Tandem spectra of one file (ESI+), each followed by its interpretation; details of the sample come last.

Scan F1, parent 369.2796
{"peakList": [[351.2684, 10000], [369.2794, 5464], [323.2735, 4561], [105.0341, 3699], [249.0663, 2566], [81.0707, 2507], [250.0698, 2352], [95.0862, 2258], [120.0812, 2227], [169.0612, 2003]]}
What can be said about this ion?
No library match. No formula scored well. Small ions: 169.0612 C7H9N2O3+, 120.0812 C8H10N+, 95.0862 C7H11+. It comes off at 47.0 min.

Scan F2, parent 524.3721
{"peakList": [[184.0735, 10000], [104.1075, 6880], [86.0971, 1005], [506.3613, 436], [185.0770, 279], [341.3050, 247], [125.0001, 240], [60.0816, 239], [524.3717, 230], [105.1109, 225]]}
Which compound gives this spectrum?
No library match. No formula scored well. Small ions: 104.1075 C5H14NO+, 86.0971 C5H12N+. It comes off at 47.3 min.

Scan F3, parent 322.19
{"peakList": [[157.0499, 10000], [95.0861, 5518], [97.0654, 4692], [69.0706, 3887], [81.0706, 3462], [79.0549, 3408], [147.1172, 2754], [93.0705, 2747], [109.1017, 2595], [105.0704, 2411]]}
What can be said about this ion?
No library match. No formula scored well. Small ions: 147.1172 C11H15+, 109.1017 C8H13+, 105.0704 C8H9+, 97.0654 C6H9O+, 95.0861 C7H11+, 93.0705 C7H9+. It comes off at 46.8 min.

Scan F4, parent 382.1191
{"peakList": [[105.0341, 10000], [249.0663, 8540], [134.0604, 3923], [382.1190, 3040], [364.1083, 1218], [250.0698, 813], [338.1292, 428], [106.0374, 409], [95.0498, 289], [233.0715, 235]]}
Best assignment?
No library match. No formula scored well. It comes off at 46.8 min.

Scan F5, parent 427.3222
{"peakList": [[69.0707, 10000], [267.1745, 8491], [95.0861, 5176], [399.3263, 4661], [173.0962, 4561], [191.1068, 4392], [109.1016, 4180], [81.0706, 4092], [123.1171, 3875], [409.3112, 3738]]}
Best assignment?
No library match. No formula scored well. Small ions: 123.1171 C9H15+, 109.1016 C8H13+, 95.0861 C7H11+. It comes off at 47.1 min.

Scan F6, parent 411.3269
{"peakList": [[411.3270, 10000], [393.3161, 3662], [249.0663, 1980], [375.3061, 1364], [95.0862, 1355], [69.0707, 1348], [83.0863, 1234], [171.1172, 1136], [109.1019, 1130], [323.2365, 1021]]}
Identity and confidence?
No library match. No formula scored well. Small ions: 171.1172 C13H15+, 109.1019 C8H13+. It comes off at 46.8 min.

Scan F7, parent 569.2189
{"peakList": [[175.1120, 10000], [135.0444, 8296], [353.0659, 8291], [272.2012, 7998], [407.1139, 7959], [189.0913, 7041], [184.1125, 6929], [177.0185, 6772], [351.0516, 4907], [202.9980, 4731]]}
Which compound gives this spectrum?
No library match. No formula scored well. It comes off at 47.0 min.

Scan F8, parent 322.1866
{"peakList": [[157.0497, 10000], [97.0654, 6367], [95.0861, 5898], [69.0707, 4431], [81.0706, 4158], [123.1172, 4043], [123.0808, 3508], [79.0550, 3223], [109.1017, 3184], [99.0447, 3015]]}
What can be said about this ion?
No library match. No formula scored well. Small ions: 123.1172 C9H15+, 109.1017 C8H13+, 99.0447 C5H7O2+, 97.0654 C6H9O+, 95.0861 C7H11+. It comes off at 47.1 min.

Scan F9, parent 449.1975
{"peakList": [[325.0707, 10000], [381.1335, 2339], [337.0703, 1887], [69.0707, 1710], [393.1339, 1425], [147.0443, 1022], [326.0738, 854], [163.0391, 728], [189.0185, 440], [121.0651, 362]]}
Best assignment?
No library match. No formula scored well. It comes off at 47.3 min.

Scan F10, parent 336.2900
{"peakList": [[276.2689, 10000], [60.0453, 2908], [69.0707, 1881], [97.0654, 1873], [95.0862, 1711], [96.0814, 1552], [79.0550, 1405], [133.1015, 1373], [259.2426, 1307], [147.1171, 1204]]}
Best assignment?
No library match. No formula scored well. Small ions: 147.1171 C11H15+, 133.1015 C10H13+, 97.0654 C6H9O+, 96.0814 C6H10N+, 95.0862 C7H11+. It comes off at 47.0 min.

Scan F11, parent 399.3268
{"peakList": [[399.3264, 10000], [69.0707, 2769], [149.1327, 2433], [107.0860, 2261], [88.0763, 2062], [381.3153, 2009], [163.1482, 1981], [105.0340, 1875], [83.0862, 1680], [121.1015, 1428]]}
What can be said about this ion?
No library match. No formula scored well. Small ions: 163.1482 C12H19+, 149.1327 C11H17+, 121.1015 C9H13+, 107.0860 C8H11+, 88.0763 C4H10NO+. It comes off at 47.1 min.

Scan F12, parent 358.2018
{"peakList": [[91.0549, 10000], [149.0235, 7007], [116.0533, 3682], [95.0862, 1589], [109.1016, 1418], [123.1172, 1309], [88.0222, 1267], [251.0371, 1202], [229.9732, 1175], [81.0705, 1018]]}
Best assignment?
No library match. No formula scored well. Small ions: 123.1172 C9H15+, 109.1016 C8H13+, 95.0862 C7H11+, 91.0549 C7H7+, 81.0705 C6H9+. It comes off at 47.2 min.

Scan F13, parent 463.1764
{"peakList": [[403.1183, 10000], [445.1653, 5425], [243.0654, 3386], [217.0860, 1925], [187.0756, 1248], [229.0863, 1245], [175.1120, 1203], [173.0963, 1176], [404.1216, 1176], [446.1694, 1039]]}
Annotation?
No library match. No formula scored well. It comes off at 47.3 min.

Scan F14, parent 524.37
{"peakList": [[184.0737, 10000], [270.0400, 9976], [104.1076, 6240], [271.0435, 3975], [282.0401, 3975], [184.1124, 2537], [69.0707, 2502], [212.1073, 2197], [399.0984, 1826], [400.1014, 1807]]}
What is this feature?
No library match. No formula scored well. Small ions: 104.1076 C5H14NO+. It comes off at 47.0 min.

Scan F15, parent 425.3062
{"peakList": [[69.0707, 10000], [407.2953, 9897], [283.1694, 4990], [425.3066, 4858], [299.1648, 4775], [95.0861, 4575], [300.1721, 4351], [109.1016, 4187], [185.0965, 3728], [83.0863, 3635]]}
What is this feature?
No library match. No formula scored well. Small ions: 109.1016 C8H13+, 95.0861 C7H11+. It comes off at 46.8 min.

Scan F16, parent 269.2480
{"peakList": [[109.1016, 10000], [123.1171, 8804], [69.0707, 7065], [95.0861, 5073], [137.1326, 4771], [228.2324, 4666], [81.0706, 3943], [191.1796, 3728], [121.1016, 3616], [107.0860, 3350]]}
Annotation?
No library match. No formula scored well. Small ions: 137.1326 C10H17+, 123.1171 C9H15+, 109.1016 C8H13+, 95.0861 C7H11+. It comes off at 46.9 min.

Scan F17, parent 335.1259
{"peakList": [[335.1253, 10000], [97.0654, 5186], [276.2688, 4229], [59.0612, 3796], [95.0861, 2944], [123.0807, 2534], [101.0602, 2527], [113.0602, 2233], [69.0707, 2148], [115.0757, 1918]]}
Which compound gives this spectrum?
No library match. No formula scored well. Small ions: 123.0807 C8H11O+, 115.0757 C6H11O2+, 113.0602 C6H9O2+, 101.0602 C5H9O2+, 97.0654 C6H9O+, 95.0861 C7H11+. It comes off at 47.0 min.

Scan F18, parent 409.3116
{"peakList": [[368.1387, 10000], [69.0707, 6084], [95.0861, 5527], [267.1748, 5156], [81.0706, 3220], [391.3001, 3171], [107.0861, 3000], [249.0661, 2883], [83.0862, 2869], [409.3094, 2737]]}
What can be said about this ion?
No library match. No formula scored well. Small ions: 107.0861 C8H11+, 95.0861 C7H11+. It comes off at 47.2 min.

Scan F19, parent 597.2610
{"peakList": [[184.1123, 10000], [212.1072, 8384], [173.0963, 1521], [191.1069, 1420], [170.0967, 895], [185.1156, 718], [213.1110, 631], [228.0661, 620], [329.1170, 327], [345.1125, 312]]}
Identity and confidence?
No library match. No formula scored well. Small ions: 170.0967 C12H12N+. It comes off at 46.9 min.

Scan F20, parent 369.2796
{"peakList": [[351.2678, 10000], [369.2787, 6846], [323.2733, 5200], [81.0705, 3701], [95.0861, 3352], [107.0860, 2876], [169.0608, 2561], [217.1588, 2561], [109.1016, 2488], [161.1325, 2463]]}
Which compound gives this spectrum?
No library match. No formula scored well. Small ions: 169.0608 C7H9N2O3+, 161.1325 C12H17+, 109.1016 C8H13+, 107.0860 C8H11+, 95.0861 C7H11+. It comes off at 47.3 min.

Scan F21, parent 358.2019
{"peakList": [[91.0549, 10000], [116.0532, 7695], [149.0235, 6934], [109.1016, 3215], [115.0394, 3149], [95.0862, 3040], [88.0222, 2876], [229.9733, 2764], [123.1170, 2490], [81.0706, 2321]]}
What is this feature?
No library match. No formula scored well. Small ions: 123.1170 C9H15+, 115.0394 C5H7O3+, 109.1016 C8H13+, 95.0862 C7H11+, 91.0549 C7H7+. It comes off at 46.9 min.

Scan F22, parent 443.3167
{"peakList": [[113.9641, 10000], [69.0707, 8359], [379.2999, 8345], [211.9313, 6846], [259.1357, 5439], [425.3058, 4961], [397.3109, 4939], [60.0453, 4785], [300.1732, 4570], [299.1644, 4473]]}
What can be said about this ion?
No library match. No formula scored well. It comes off at 46.8 min.

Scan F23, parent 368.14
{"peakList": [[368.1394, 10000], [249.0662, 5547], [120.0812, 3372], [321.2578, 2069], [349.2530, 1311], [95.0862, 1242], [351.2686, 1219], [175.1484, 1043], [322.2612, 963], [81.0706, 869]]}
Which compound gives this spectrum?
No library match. No formula scored well. Small ions: 120.0812 C8H10N+, 95.0862 C7H11+. It comes off at 46.8 min.

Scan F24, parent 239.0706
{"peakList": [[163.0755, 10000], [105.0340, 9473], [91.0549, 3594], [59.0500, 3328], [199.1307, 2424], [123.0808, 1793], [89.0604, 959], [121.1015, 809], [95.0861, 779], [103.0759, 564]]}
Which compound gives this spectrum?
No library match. No formula scored well. Small ions: 103.0759 C5H11O2+, 95.0861 C7H11+, 91.0549 C7H7+. It comes off at 47.2 min.

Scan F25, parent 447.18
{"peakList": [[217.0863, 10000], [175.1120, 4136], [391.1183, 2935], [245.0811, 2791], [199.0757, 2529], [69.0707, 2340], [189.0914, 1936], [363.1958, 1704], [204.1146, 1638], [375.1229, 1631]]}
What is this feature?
Likely calcium adduct ion: CaC18H33NO9+. It comes off at 46.8 min.

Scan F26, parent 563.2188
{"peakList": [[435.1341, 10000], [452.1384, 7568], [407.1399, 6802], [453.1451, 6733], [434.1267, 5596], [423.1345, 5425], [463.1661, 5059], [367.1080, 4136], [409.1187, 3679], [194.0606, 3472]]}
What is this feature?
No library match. No formula scored well. It comes off at 46.8 min.

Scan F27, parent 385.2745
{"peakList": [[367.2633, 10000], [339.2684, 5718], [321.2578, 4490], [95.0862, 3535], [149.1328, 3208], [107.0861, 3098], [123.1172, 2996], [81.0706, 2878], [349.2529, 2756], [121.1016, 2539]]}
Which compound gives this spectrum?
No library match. No formula scored well. Small ions: 149.1328 C11H17+, 123.1172 C9H15+, 121.1016 C9H13+, 107.0861 C8H11+, 95.0862 C7H11+. It comes off at 46.7 min.

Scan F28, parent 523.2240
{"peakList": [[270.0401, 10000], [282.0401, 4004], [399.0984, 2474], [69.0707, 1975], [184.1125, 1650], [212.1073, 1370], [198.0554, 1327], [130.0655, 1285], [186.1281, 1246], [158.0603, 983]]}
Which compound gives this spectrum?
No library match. No formula scored well. Small ions: 130.0655 C9H8N+. It comes off at 46.9 min.

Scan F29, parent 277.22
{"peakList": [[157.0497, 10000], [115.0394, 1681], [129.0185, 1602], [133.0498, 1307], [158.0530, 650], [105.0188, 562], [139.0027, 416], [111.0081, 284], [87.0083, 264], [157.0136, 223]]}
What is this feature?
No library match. No formula scored well. It comes off at 46.8 min.

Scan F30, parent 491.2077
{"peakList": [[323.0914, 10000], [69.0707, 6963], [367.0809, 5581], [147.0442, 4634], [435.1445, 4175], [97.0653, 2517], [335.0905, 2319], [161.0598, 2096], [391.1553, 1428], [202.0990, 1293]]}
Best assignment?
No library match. No formula scored well. Small ions: 97.0653 C6H9O+. It comes off at 47.0 min.

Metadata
Species: Aspergillus terreus
MS platform: Q Exactive
Study: FAC-MS A terreus
Keywords: FAC-MS
MassIVE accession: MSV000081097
